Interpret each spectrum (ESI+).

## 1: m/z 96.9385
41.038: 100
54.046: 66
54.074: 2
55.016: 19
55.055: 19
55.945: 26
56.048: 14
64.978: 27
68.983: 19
No formula scored well. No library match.

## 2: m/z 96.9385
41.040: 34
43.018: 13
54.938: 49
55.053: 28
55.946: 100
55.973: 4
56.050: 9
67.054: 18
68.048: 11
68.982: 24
Likely inorganic or metal-containing ion. (p = 0.80).

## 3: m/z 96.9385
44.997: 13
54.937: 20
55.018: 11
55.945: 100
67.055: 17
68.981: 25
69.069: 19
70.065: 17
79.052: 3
Likely inorganic or metal-containing ion. (p = 0.80).

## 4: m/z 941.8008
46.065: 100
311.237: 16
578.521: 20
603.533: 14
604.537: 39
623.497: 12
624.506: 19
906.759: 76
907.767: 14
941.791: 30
Losses from the precursor: H2O + NH3 to 906.759. By mass alone: 46.065 C2H8N+. No formula scored well. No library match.

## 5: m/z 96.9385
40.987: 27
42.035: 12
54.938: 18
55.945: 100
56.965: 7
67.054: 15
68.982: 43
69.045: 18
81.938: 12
Likely inorganic or metal-containing ion. (p = 0.80).

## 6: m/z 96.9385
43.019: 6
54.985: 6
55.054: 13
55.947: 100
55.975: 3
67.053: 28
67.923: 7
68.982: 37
Likely inorganic or metal-containing ion. (p = 0.80).

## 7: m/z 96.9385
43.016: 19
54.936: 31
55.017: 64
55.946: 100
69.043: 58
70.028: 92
No formula scored well. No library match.

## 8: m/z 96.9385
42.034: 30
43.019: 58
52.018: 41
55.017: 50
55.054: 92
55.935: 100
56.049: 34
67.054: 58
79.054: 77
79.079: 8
No formula scored well. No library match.

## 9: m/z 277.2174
43.055: 100 "C3H7+"
67.055: 32 "C5H7+"
79.053: 28 "C6H7+"
81.033: 22 "C5H5O+"
81.070: 28 "C6H9+"
95.085: 29 "C7H11+"
105.070: 29 "C8H9+"
107.086: 38 "C8H11+"
121.101: 30 "C9H13+"
135.116: 33 "C10H15+"
C18H29O2+; most likely C18H28O2 as [M+H]+. No structure assigned. (p = 0.82).

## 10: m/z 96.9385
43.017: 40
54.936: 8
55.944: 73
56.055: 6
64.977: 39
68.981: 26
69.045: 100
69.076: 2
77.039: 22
Likely inorganic or metal-containing ion. This scan alone may not settle the call. (p = 0.77).

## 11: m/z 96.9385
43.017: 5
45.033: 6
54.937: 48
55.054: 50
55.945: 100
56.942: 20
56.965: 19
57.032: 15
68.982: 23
Likely inorganic or metal-containing ion. (p = 0.80).

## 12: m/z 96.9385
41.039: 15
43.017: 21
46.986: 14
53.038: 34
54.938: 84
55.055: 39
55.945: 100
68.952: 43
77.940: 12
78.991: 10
No formula scored well. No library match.

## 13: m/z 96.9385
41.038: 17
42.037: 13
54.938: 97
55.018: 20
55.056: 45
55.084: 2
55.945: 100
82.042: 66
Likely inorganic or metal-containing ion. (p = 0.80).

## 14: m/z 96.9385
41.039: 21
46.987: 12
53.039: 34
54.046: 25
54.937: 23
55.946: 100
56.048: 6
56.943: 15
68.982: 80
Likely inorganic or metal-containing ion. (p = 0.80).

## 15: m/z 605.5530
57.070: 11 "C4H9+"
69.070: 5 "C5H9+"
85.101: 5 "C6H13+"
95.086: 7 "C7H11+"
97.101: 6 "C7H13+"
109.101: 7 "C8H13+"
111.118: 8 "C8H15+"
123.118: 5 "C9H15+"
135.116: 8 "C10H15+"
605.550: 100 "C39H73O4+ (precursor)"
Best ion formula, uncertain: C39H73O4+. (p = 0.66).

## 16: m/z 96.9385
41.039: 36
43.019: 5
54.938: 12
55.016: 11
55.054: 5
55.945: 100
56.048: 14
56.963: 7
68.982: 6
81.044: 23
Likely inorganic or metal-containing ion. (p = 0.80).

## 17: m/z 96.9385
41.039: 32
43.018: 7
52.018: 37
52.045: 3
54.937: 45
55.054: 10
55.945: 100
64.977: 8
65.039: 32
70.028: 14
Likely inorganic or metal-containing ion. (p = 0.80).

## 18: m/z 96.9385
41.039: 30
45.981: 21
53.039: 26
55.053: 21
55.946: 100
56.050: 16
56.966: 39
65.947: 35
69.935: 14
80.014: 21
No formula scored well. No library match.

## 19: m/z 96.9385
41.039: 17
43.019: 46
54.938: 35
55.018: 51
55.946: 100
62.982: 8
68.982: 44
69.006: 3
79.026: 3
Likely inorganic or metal-containing ion. (p = 0.80).

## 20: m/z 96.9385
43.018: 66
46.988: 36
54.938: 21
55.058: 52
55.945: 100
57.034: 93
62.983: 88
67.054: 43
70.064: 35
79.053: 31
No formula scored well. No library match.

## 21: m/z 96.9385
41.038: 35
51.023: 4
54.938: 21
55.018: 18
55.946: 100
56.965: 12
Likely inorganic or metal-containing ion. (p = 0.80).

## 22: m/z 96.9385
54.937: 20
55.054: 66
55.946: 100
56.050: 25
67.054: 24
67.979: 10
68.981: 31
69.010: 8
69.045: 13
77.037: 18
Likely inorganic or metal-containing ion. (p = 0.80).

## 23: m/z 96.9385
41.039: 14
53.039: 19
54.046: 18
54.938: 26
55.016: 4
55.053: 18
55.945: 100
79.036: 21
Likely inorganic or metal-containing ion. (p = 0.80).

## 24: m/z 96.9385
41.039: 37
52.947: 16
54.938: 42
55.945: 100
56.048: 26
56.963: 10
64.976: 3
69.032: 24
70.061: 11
Likely inorganic or metal-containing ion. (p = 0.80).

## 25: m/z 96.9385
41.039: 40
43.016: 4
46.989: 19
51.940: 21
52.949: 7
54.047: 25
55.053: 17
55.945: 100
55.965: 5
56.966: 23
Likely inorganic or metal-containing ion. This scan alone may not settle the call. (p = 0.67).

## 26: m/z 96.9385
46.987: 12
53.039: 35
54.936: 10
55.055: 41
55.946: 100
Likely inorganic or metal-containing ion. (p = 0.80).

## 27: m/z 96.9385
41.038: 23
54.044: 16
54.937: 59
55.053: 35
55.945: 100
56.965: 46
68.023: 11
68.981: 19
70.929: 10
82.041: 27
Likely inorganic or metal-containing ion. (p = 0.80).

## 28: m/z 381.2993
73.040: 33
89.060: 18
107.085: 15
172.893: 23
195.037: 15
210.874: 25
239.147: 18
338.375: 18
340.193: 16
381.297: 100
By mass alone: 107.085 C8H11+, 89.060 C4H9O2+, 73.040 C2H5N2O+. No formula scored well. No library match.

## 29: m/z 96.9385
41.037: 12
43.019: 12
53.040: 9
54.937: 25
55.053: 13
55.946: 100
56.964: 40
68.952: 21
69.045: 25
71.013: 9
No formula scored well. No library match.

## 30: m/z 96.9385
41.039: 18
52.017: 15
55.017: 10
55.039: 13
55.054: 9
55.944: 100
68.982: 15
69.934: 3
Likely inorganic or metal-containing ion. (p = 0.80).

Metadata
Organism or sample type: Homo sapiens
Acquired on: 6545 Q-TOF LC/MS
Study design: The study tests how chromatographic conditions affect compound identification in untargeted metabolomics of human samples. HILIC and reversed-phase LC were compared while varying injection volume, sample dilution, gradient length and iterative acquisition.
Dose: 25 uL injection
Title: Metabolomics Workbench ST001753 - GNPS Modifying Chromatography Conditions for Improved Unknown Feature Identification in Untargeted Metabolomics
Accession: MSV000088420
